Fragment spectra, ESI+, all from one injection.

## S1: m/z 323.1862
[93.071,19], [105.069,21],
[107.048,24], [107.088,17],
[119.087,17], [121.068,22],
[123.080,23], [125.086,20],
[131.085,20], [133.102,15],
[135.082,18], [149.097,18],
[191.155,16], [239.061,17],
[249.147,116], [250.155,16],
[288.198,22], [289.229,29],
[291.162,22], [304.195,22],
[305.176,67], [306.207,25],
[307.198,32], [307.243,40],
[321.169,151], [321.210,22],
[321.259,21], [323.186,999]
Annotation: Losses from the precursor: H2O to 305.176, CH4O to 291.162. Ion formula probably C18H27O5+. RT = 246 s

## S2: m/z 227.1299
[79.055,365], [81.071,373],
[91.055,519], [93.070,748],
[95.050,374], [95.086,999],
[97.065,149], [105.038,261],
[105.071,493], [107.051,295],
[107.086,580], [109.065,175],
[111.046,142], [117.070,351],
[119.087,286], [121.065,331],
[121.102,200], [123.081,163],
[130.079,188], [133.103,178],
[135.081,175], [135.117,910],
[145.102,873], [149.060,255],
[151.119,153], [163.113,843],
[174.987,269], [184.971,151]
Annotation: Losses from the precursor: CH2O2 + H2O to 163.113, C5H8O4 to 95.086, C6H10O4 to 81.071. Ion C12H19O4+, likely [M+H]+ of C12H18O4; structure open. A better scan would help confirm this. (p = 0.83). RT = 249 s

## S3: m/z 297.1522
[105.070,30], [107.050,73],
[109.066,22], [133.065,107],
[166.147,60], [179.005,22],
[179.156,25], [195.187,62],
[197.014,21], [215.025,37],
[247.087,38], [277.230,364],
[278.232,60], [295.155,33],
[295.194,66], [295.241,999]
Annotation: Composition C19H21O3+; not identified further. A better scan would help confirm this. Some main peaks are unassigned, so the spectrum may be mixed. RT = 249 s

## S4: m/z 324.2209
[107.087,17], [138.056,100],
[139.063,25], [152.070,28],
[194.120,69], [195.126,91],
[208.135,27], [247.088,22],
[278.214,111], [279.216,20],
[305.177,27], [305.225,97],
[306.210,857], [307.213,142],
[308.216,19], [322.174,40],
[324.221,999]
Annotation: Losses from the precursor: H2O to 306.210, CH2O2 to 278.214. Ion C18H30NO4+, likely [M+H]+ of C18H29NO4; structure open. A better scan would help confirm this. (p = 0.89). RT = 254 s

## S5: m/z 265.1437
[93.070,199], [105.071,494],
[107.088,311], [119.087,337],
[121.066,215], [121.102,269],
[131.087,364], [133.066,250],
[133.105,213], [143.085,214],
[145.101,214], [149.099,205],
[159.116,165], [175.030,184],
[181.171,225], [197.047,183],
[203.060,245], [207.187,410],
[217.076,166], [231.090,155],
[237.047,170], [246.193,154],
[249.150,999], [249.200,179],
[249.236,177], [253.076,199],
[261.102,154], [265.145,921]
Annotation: Losses from the precursor: C6H10O4 to 119.087. Ion formula probably C15H21O4+. RT = 256 s

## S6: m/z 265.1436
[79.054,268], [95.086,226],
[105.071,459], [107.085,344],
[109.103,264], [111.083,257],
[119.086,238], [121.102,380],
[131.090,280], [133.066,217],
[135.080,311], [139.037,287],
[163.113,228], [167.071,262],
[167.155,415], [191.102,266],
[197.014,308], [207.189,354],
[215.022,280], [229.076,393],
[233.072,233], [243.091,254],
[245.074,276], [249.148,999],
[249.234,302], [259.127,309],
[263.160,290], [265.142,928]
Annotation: Losses from the precursor: C6H10O4 to 119.086. Composition C15H21O4+; not identified further. Some main peaks are unassigned, so the spectrum may be mixed. RT = 257 s

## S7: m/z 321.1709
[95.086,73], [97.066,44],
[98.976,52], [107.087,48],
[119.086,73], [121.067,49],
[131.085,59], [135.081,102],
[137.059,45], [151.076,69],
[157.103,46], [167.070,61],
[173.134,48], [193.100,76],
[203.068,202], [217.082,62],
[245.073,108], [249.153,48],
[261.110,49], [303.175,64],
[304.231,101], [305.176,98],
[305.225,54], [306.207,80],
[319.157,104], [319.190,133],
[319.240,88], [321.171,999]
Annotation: Small ions: 107.087 C8H11+. Formula: undetermined. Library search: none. RT = 259 s

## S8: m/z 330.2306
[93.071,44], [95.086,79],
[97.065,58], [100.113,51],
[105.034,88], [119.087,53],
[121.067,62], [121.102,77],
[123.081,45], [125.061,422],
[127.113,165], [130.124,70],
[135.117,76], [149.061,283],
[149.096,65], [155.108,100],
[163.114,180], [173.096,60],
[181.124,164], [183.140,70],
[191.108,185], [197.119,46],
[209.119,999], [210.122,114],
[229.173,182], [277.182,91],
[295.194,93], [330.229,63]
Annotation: Ion C17H32NO5+, likely [M+NH4]+ of C17H28O5; structure open. Some main peaks are unassigned, so the spectrum may be mixed. RT = 259 s

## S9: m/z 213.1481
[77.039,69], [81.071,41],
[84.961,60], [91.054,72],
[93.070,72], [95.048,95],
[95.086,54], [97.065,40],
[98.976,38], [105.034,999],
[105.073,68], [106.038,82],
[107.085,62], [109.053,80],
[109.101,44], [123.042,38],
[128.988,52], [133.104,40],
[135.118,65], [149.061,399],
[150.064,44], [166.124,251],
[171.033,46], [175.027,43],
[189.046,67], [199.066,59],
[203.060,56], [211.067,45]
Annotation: Ion formula probably C12H21O3+. (p = 0.81). RT = 261 s

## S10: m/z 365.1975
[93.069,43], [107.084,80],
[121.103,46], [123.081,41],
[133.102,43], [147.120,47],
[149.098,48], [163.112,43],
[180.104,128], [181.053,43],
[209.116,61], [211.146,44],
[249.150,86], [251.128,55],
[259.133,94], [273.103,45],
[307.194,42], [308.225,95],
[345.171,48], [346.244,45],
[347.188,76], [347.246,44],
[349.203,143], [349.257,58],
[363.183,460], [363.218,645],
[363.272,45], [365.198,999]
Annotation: Losses from the precursor: H2O to 347.188. Ion formula probably C20H29O6+. A better scan would help confirm this. RT = 261 s

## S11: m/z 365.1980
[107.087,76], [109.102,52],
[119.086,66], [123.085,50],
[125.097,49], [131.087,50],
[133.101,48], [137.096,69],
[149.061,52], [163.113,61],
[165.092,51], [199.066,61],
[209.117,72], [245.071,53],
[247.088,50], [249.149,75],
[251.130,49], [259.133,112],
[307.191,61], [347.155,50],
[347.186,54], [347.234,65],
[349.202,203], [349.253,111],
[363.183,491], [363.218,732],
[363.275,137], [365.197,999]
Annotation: Ion formula probably C20H29O6+. A better scan would help confirm this. RT = 263 s

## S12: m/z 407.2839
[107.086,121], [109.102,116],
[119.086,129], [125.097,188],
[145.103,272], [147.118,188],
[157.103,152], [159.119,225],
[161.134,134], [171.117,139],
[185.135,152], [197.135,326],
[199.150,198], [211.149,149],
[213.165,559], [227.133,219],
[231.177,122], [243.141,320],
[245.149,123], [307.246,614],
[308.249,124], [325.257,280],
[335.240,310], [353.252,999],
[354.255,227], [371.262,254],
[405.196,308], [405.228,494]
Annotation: Losses from the precursor: 2 H2O to 371.262, 3 H2O to 353.252. Likely 3-alpha-7-beta-12-keto, CC(CCC(=O)O)C1CCC2C3C(O)CC4CC(O)CCC4(C)C3CC(=O)C12C (C24H38O5, [M+H]+). Likely class: Steroids and steroid derivatives. A better scan would help confirm this. (p = 0.81). RT = 264 s.
Possible structures for C24H38O5 [M+H]+ (probability): 3-alpha-7-beta-12-keto, CC(CCC(=O)O)C1CCC2C3C(O)CC4CC(O)CCC4(C)C3CC(=O)C12C: 0.81; CC(CCC(=O)O)C1CC(=O)C2C3CCC4CC(O)CCC4(C)C3CC(O)C12C: 0.04; something else: 0.15

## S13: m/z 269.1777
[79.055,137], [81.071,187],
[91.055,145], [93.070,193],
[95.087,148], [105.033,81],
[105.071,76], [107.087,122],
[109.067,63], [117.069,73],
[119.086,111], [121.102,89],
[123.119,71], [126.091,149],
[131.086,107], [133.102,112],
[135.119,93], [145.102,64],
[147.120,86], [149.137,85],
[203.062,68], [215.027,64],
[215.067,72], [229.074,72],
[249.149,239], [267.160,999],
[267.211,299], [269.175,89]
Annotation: Ion formula probably C15H25O4+. RT = 264 s

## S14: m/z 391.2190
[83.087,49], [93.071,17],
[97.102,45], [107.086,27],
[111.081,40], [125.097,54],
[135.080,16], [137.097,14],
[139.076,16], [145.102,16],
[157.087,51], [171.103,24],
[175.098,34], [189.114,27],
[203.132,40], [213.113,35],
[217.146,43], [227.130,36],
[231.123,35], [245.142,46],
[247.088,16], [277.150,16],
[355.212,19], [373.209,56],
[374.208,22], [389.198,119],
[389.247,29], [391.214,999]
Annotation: Losses from the precursor: H2O to 373.209. Small ions: 107.086 C8H11+, 97.102 C7H13+, 83.087 C6H11+. Tentative formulas, best first: C21H32N2O3P+ (score 0.16, explains 92%). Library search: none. RT = 264 s

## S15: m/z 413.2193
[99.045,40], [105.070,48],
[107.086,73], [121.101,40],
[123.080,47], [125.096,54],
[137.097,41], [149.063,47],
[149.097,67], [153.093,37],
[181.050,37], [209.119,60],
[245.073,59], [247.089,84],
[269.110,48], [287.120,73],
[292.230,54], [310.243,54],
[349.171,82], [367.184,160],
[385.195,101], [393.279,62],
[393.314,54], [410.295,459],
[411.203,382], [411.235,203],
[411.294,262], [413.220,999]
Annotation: Ion formula probably C19H34NaO8+. Another ion of the same compound would help confirm this. Some main peaks are unassigned, so the spectrum may be mixed. RT = 265 s

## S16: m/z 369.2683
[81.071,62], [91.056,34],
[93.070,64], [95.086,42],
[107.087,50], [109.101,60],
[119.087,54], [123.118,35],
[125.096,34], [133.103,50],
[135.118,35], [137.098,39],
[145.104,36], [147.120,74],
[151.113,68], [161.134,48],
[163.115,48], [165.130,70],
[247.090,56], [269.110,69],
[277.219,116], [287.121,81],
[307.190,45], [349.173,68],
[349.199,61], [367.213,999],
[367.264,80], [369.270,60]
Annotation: Ion formula probably C21H37O5+. A better scan would help confirm this. Some main peaks are unassigned, so the spectrum may be mixed. RT = 266 s

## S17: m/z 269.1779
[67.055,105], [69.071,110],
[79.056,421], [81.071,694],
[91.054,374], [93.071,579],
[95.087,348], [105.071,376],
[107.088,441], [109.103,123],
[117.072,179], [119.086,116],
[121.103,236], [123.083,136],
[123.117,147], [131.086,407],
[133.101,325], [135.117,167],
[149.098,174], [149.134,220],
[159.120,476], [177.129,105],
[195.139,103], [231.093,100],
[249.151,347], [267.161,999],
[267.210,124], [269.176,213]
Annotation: Ion formula probably C15H25O4+. (p = 0.79). RT = 267 s

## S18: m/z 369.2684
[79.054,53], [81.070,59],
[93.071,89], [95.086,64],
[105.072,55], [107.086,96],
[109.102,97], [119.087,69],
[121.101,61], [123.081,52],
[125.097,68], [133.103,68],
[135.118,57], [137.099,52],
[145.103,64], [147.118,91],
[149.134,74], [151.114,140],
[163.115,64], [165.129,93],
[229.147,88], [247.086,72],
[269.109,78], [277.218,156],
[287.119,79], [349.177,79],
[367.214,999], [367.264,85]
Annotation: Ion C21H37O5+, likely [M+H]+ of C21H36O5; structure open. Some main peaks are unassigned, so the spectrum may be mixed. RT = 268 s

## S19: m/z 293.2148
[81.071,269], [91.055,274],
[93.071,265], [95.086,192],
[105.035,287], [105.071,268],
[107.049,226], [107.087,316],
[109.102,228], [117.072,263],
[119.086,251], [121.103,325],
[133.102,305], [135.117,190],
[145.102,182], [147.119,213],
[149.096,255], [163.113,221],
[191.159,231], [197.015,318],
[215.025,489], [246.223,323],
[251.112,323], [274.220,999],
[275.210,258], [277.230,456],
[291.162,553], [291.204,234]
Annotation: Ion formula probably C18H29O3+. A better scan would help confirm this. (p = 0.58). RT = 269 s

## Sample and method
Organism or sample type: Homo sapiens
Acquired on: impact
Run details: extract: methanol-water (1:1); material: feces; method: C18 reverse phase, positive ESI, Bruker Maxis Impact; clinical group: healthy
Data set: SEED Grants - - Fecal
